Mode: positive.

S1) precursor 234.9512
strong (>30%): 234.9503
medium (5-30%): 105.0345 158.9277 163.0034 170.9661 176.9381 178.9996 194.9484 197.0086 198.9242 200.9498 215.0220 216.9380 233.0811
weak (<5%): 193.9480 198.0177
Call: Reads as inorganic or metal-containing ion. This scan alone may not settle the call. Elutes at 3.1 min.

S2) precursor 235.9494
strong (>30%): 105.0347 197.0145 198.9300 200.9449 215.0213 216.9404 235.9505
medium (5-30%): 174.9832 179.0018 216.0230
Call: Reads as inorganic or metal-containing ion. This scan alone may not settle the call. Elutes at 2.9 min.

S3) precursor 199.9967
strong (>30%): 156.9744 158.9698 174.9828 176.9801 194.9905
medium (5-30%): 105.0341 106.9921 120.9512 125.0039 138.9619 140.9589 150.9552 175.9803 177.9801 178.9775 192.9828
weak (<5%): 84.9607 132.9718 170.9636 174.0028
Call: Reads as inorganic or metal-containing ion. Elutes at 2.9 min.

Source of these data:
Instrument: impact
Run details: extract: methanol-water (1:1); method: C18 reverse phase, positive ESI, Bruker Maxis Impact; run type: standard
Dataset: SEED Grants - - Fecal
